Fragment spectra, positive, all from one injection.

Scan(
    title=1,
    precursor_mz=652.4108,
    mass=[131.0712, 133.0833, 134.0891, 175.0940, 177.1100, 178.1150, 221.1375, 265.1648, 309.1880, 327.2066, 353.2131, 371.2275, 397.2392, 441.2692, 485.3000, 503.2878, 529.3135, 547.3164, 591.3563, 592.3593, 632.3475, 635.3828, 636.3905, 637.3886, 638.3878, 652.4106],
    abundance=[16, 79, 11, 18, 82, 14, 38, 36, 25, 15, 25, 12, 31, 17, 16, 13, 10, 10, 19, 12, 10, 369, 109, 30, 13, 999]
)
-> [M+NH4]+ of C28H58O15, probably HO-PEG14-OH, OCCOCCOCCOCCOCCOCCOCCOCCOCCOCCOCCOCCOCCOCCO. Class: Organooxygen compounds. It comes off at 253 s.
Possible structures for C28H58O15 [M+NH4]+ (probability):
- 0.81 HO-PEG14-OH, OCCOCCOCCOCCOCCOCCOCCOCCOCCOCCOCCOCCOCCOCCO
- 0.19 other
Peak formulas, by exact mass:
- 177.1100 = C8H17O4+ (piece *CCOCCOCCOCCO)
- 221.1375 = C10H21O5+ (piece *CCOCCOCCOCCOCCO)
- 265.1648 = C12H25O6+ (piece *CCOCCOCCOCCOCCOCCO)
- 309.1880 = C14H29O7+ (piece *CCOCCOCCOCCOCCOCCOCCO)
- 353.2131 = C16H33O8+ (piece *CCOCCOCCOCCOCCOCCOCCOCCO)
- 591.3563 = C26H55O14+ (piece *OCCOCCOCCOCCOCCOCCOCCOCCOCCOCCOCCOCCOCCO)
- 635.3828 = C28H59O15+ (NH3 lost)
- 652.4106 = precursor

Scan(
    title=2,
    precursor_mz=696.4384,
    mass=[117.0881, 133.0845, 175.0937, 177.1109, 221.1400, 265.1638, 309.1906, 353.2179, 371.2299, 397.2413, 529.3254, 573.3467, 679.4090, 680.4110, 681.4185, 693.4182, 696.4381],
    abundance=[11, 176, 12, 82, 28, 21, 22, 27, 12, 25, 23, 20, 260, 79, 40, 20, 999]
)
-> [M+NH4]+ of C30H62O16; best candidate, uncertain: HO-PEG15-OH, OCCOCCOCCOCCOCCOCCOCCOCCOCCOCCOCCOCCOCCOCCOCCO. Class: Organooxygen compounds. It comes off at 258 s.
Possible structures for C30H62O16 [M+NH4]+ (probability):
- 0.60 HO-PEG15-OH, OCCOCCOCCOCCOCCOCCOCCOCCOCCOCCOCCOCCOCCOCCOCCO
- 0.03 CCOC(O)COCCOCCOCCOCCOCCOCCOCCOCCOCCOCCOCCOCCOCCO
- 0.37 other
Peak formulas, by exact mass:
- 133.0845 = C6H13O3+
- 177.1109 = C8H17O4+
- 221.1400 = C13H19NO2+•
- 265.1638 = C12H25O6+
- 309.1906 = C14H29O7+
- 353.2179 = C19H31NO5+•
- 679.4090 = C30H63O16+ (NH3 lost)
- 696.4381 = precursor

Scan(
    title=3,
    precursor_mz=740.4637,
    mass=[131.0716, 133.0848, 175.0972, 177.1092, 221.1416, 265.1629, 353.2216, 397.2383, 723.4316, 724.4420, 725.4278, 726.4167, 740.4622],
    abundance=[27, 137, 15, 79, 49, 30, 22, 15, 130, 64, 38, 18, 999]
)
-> Likely HO-PEG16-OH, OCCOCCOCCOCCOCCOCCOCCOCCOCCOCCOCCOCCOCCOCCOCCOCCO or a close isomer (C32H66O17, [M+NH4]+). It comes off at 263 s.
Possible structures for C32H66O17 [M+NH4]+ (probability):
- 0.47 HO-PEG16-OH, OCCOCCOCCOCCOCCOCCOCCOCCOCCOCCOCCOCCOCCOCCOCCOCCO
- 0.05 CCOC(O)COCCOCCOCCOCCOCCOCCOCCOCCOCCOCCOCCOCCOCCOCCO
- 0.48 other
Peak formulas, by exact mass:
- 133.0848 = C6H13O3+
- 175.0972 = C11H13NO+•
- 265.1629 = C12H25O6+
- 723.4316 = C32H67O17+ (NH3 lost)
- 740.4622 = precursor

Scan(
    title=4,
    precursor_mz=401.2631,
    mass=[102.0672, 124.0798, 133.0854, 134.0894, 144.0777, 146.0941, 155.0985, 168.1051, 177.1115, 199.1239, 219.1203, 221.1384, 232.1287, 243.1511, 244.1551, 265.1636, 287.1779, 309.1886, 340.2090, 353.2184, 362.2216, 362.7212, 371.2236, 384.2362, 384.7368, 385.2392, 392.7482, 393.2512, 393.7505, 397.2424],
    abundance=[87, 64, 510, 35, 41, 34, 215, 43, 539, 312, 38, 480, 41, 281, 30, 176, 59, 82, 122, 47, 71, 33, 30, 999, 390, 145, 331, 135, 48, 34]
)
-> Precursor loses NH3 to 384.2362. Candidate ion formulas, none certain: C20H37N2O6+ 0.68. Under C20H37N2O6+: main product ions: 384.2362 C20H34NO6+, 340.2090 C18H30NO5+, 265.1636 C12H25O6+, 221.1384 C10H21O5+, 177.1115 C8H17O4+, 133.0854 C6H13O3+. It comes off at 268 s.

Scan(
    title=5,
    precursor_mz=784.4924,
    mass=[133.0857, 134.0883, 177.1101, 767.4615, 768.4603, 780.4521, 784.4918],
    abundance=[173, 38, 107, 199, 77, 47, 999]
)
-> [M+NH4]+ of C34H70O18; best candidate, uncertain: HO-PEG17-OH, OCCOCCOCCOCCOCCOCCOCCOCCOCCOCCOCCOCCOCCOCCOCCOCCOCCO. Class: Organooxygen compounds. It comes off at 268 s.
Possible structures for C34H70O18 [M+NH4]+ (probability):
- 0.52 HO-PEG17-OH, OCCOCCOCCOCCOCCOCCOCCOCCOCCOCCOCCOCCOCCOCCOCCOCCOCCO
- 0.48 other
Peak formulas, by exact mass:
- 133.0857 = C6H13O3+
- 177.1101 = C8H17O4+
- 767.4615 = C34H71O18+ (NH3 lost)
- 784.4918 = precursor

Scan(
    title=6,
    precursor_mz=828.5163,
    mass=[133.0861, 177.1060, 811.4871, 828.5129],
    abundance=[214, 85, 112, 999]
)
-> [M+NH4]+ of C36H74O19; best candidate, uncertain: OCCOCCOCCOCCOCCOCCOCCOCCOCCOCCOCCOCCOCCOCCOCCOCCOCCOCCO. It comes off at 272 s.
Possible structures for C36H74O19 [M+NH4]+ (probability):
- 0.66 OCCOCCOCCOCCOCCOCCOCCOCCOCCOCCOCCOCCOCCOCCOCCOCCOCCOCCO
- 0.34 other
Peak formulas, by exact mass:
- 133.0861 = C6H13O3+
- 811.4871 = C36H75O19+ (NH3 lost)
- 828.5129 = precursor

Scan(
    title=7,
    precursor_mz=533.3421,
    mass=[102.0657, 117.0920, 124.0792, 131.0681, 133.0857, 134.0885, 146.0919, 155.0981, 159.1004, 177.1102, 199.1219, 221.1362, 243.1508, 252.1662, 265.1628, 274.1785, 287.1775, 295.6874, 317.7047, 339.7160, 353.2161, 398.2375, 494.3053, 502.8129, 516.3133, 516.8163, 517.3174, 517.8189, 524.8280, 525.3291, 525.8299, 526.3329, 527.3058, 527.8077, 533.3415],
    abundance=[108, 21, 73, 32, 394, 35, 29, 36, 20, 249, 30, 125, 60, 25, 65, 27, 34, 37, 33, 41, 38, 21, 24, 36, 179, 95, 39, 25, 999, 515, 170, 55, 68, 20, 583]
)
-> Precursor loses NH3 to 516.3133. Low-mass fragments fit 133.0857 C6H13O3+. Possible markers: 133.0857 (polyethylene glycol unit). It comes off at 286 s.

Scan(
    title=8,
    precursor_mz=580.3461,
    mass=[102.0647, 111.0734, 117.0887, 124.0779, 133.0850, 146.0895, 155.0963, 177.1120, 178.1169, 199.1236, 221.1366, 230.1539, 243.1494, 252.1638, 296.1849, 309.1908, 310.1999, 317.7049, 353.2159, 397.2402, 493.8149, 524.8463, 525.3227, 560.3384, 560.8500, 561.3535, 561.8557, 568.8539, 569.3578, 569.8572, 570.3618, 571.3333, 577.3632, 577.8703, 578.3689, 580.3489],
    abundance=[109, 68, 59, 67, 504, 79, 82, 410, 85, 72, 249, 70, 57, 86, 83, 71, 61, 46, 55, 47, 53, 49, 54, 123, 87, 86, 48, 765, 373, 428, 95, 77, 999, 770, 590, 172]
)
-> Precursor loses HF to 560.3384. Low-mass fragments fit 102.0647 C3H8N3O+. It comes off at 292 s.

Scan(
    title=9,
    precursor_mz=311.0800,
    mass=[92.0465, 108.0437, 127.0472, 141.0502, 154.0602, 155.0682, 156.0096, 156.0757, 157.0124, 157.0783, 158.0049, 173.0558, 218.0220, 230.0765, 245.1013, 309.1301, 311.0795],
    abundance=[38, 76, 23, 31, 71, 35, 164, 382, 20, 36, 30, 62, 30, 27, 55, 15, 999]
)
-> [M+H]+ of C12H14N4O4S, probably Sulfadimethoxine, COc1cc(NS(=O)(=O)c2ccc(N)cc2)nc(OC)n1. Class: Benzene and substituted derivatives. It comes off at 295 s.
Possible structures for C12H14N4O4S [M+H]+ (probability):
- 0.78 Sulfadimethoxine, COc1cc(NS(=O)(=O)c2ccc(N)cc2)nc(OC)n1
- 0.09 sulphamoprine, COc1cc(OC)nc(NS(=O)(=O)c2ccc(N)cc2)n1
- 0.05 Sulfadoxine, COc1ncnc(NS(=O)(=O)c2ccc(N)cc2)c1OC
- 0.08 other
Peak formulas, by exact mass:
- 108.0437 = C6H6NO+
- 154.0602 = C6H8N3O2+ (piece *Nc1cc(OC)nc(OC)n1)
- 156.0096 = C6H6NO2S+ (piece *S(=O)(=O)c1ccc(N)cc1)
- 156.0757 = C6H10N3O2+ (piece *Nc1cc(OC)nc(OC)n1)
- 173.0558 = C6H9N2O4+ (C6H6N2S lost)
- 218.0220 = C6H8N3O4S+ (piece *S(=O)(=O)Nc1cc(OC)nc(OC)n1)
- 245.1013 = C12H13N4O2+ (H2O2S lost)
- 311.0795 = precursor

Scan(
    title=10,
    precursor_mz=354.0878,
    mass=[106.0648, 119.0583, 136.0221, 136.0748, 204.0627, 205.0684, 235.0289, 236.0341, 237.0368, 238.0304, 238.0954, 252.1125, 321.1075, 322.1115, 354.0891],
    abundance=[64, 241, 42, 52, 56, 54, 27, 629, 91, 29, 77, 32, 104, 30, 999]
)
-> [M+H]+ of C16H14F3N3OS, probably Cc1c(OCC(F)(F)F)ccnc1CSc1nc2ccccc2[nH]1. Class: Benzimidazoles. It comes off at 309 s.
Possible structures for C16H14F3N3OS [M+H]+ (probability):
- 0.81 Cc1c(OCC(F)(F)F)ccnc1CSc1nc2ccccc2[nH]1
- 0.19 other
Peak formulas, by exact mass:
- 136.0221 = C4H7FNOS+
- 136.0748 = C8H10NO+
- 204.0627 = C9H9F3NO+ (piece *Cc1nccc(OCC(F)(F)F)c1C)
- 238.0954 = C14H12N3O+ (C2H3F3S lost)
- 252.1125 = C15H14N3O+ (CHF3S lost)
- 321.1075 = C16H14F3N3O+•
- 354.0891 = precursor

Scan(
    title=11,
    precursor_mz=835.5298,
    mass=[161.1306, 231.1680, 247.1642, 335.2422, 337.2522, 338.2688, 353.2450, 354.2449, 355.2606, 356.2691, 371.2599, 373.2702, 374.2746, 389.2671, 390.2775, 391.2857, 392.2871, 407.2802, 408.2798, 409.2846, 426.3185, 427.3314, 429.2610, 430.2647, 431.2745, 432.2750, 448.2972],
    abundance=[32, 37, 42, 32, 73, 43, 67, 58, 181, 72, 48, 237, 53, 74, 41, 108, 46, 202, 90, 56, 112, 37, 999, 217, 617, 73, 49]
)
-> Ion formula probably C48H76NaO10+. Class: Steroids and steroid derivatives. It comes off at 314 s.
Peak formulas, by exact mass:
- 247.1642 = C14H24NaO2+
- 337.2522 = C24H33O+
- 389.2671 = C24H37O4+

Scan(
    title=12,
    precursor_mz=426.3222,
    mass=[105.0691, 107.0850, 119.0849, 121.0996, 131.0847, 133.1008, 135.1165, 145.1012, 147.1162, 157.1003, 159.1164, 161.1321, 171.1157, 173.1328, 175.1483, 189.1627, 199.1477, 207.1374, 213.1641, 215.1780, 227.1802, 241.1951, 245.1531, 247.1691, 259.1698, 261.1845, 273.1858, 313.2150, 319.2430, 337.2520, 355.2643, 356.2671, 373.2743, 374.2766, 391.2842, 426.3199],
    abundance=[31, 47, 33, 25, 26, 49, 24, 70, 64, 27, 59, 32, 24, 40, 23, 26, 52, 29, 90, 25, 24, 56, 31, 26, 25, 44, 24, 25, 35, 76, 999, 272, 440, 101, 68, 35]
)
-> Ion formula C24H44NO5+; adduct and structure open. It comes off at 336 s.

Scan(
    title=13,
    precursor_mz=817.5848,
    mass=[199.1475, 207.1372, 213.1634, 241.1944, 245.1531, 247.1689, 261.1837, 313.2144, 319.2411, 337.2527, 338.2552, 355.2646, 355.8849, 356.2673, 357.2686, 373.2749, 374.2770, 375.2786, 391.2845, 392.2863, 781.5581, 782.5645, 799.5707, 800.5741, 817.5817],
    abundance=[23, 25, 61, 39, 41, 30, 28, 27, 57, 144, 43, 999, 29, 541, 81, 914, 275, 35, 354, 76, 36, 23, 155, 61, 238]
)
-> Ion formula C48H81O10+; adduct and structure open. It comes off at 337 s.

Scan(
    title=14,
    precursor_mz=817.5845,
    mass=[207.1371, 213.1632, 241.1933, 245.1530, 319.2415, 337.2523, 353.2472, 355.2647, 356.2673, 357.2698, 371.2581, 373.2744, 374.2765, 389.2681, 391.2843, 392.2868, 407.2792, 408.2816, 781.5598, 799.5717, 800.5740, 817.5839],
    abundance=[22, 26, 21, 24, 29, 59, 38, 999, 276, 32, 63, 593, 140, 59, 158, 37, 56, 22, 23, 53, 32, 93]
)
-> Ion formula C48H81O10+; adduct and structure open. It comes off at 341 s.

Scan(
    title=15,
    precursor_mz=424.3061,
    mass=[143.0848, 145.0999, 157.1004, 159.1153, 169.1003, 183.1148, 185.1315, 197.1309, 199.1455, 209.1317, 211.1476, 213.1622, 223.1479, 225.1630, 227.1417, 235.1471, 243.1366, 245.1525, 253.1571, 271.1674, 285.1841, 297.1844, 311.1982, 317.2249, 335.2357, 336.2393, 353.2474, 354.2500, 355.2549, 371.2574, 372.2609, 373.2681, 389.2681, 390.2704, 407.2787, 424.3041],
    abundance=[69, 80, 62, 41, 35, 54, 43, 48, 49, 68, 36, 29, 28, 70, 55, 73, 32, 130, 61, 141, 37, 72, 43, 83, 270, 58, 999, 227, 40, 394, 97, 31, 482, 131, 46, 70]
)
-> [M+NH4]+ of C24H38O5; best candidate, uncertain: 7-Ketodeoxycholic acid, CC(CCC(=O)O)C1CCC2C3C(=O)CC4CC(O)CCC4(C)C3CC(O)C12C. Class: Steroids and steroid derivatives. It comes off at 360 s.
Possible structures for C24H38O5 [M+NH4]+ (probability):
- 0.66 7-Ketodeoxycholic acid, CC(CCC(=O)O)C1CCC2C3C(=O)CC4CC(O)CCC4(C)C3CC(O)C12C
- 0.34 other
Peak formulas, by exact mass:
- 143.0848 = C11H11+
- 145.0999 = C11H13+
- 157.1004 = C12H13+
- 159.1153 = C12H15+
- 183.1148 = C14H15+
- 185.1315 = C14H17+
- 197.1309 = C15H17+
- 209.1317 = C16H17+
- 225.1630 = C17H21+ (C7H21NO5 lost)
- 227.1417 = C16H19O+ (C8H23NO4 lost)
- 311.1982 = C21H27O2+ (C3H15NO3 lost)
- 335.2357 = C24H31O+ (H11NO4 lost)
- 353.2474 = C24H33O2+ (H9NO3 lost)
- 371.2574 = C24H35O3+ (2 H2O + NH3 lost)
- 389.2681 = C24H37O4+ (H2O + NH3 lost)
- 407.2787 = C24H39O5+ (NH3 lost)
- 424.3041 = precursor

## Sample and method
Sample origin: Homo sapiens
MS platform: maXis
Study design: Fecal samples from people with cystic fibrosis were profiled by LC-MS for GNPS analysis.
Material: feces
Clinical group: cystic fibrosis
Project: CF Fecal study
MassIVE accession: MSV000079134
